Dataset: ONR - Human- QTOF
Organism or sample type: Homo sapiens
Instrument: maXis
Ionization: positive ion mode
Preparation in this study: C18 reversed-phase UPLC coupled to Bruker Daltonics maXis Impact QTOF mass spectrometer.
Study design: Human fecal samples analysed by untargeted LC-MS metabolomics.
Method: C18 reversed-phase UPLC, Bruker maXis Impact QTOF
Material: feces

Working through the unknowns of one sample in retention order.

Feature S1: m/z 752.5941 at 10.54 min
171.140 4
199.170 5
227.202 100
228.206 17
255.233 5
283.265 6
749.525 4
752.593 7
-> [M+NH4]+ of C40H78O11; a weak lead is CCCCCCCCCCCC(=O)OCCOCCOCCOCCOCCOCCOCCOCCOC(=O)CCCCCCCCCCC or something close to it. Likely class: Glycerolipids. Estimated probability 0.51.
Possible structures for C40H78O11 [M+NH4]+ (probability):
  CCCCCCCCCCCC(=O)OCCOCCOCCOCCOCCOCCOCCOCCOC(=O)CCCCCCCCCCC: 0.51
  CCCCCCCCCCCCCC(=O)OCCOCCOCCOCCOCCOCCOCCOCCOC(=O)CCCCCCCCC (in silico): 0.06
  something else: 0.43
Fragment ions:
  199.170 C12H23O2+
  227.202 C14H27O2+
  255.233 C16H31O2+
  283.265 C18H35O2+
  752.593 C40H82NO11+ (precursor)

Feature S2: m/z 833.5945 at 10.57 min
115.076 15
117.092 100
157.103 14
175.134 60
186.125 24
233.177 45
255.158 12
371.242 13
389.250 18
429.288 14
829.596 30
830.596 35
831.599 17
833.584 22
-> By mass alone: 117.092 C6H13O2+.

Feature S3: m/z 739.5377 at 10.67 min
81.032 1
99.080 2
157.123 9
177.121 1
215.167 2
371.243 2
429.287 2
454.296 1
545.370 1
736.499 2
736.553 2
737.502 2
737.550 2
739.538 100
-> By mass alone: 157.123 C9H17O2+.

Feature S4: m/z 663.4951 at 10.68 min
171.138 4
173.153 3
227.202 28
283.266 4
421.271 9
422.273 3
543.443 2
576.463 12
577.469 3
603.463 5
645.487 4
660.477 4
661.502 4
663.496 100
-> [M+Na]+ of C36H68N2O7; a weak lead is Topostin D (D640), CCCCCCCCCCCCCC(CC(=O)NCC(=O)NC(CO)C(=O)O)OC(=O)CCCCCCCCCCCC(C)C or something close to it. This scan alone may not settle the call. Estimated probability 0.52.
Possible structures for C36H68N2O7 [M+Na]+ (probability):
  CC(C)CCCCCCCCCCCC(=O)OC(CCCCCCCCCCC(C)C)CC(=O)NCC(=O)NC(CO)C(=O)O: 0.30
  Topostin D (D640), CCCCCCCCCCCCCC(CC(=O)NCC(=O)NC(CO)C(=O)O)OC(=O)CCCCCCCCCCCC(C)C: 0.10
  NAGlySer 15:0/16:0, CCCCCCCCCCCCCCC(=O)OC(CCCCCCCC)CCCCCCC(=O)NCC(=O)NC(CO)C(=O)O: 0.04
  CC(C)CCCCCCCCCCCC(CC(=O)NCC(=O)NC(CO)C(=O)O)OC(=O)CCCCCCCCCCC(C)C (in silico): 0.03
  something else: 0.53
Fragment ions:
  171.138 C10H19O2+
  173.153 C10H21O2+
  227.202 C14H27O2+
  421.271 C21H38N2NaO5+
  603.463 C35H64NaO6+ (loss of CH4N2O)
  663.496 C36H68N2NaO7+ (precursor)

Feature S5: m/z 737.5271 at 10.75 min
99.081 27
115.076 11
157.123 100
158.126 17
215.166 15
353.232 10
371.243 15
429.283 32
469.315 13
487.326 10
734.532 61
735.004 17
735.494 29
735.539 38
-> By mass alone: 157.123 C9H17O2+, 115.076 C6H11O2+.

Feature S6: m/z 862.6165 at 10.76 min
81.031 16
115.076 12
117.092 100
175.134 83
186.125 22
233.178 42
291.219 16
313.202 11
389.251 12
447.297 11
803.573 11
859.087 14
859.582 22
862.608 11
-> By mass alone: 117.092 C6H13O2+, 115.076 C6H11O2+.

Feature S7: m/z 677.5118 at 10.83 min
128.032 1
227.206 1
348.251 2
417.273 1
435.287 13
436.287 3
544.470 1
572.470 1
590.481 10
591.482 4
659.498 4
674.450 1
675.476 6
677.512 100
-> C37H70N2NaO7+; most likely C37H70N2O7 as [M+Na]+. No structure assigned.

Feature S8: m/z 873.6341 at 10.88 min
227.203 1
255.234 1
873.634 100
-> Ion formula probably C46H90NaO13+. Another ion of the same compound would help confirm this.

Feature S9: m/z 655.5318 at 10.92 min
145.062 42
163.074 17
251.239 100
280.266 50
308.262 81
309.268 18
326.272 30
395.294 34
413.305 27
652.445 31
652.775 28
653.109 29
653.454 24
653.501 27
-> No annotation.

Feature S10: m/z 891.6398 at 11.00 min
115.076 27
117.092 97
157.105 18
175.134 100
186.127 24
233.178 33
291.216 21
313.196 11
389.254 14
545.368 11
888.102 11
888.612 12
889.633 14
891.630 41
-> By mass alone: 117.092 C6H13O2+, 115.076 C6H11O2+.

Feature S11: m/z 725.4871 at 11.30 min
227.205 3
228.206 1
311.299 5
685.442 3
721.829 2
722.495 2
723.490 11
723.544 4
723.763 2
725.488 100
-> Ion formula probably C40H69O11+.

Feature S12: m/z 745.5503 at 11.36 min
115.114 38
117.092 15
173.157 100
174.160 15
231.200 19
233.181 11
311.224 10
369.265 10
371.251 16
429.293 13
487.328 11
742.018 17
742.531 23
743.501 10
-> By mass alone: 117.092 C6H13O2+.

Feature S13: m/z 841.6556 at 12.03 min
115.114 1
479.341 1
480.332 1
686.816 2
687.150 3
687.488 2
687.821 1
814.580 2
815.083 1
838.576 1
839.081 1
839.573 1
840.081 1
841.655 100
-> Ion formula probably C52H89O8+. This scan alone may not settle the call.

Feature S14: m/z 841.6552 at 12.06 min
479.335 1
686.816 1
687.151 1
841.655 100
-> Ion formula probably C52H89O8+.

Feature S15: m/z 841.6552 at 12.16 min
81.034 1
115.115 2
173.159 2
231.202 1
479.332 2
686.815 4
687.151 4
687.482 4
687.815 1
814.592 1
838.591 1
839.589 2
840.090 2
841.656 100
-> Ion formula probably C52H89O8+. This scan alone may not settle the call.

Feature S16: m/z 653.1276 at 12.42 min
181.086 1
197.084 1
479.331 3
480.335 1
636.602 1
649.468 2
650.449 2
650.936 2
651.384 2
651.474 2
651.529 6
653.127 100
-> Reads as inorganic or metal-containing ion. This scan alone may not settle the call. Estimated probability 0.67.

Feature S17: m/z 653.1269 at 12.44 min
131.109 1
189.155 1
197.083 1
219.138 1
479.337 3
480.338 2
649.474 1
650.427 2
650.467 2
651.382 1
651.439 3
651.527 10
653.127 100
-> Reads as inorganic or metal-containing ion. This scan alone may not settle the call. Estimated probability 0.67.

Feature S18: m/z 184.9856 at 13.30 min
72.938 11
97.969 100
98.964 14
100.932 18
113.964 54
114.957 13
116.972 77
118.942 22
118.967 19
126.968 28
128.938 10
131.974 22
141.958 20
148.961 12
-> Reads as inorganic or metal-containing ion. Estimated probability 0.80.
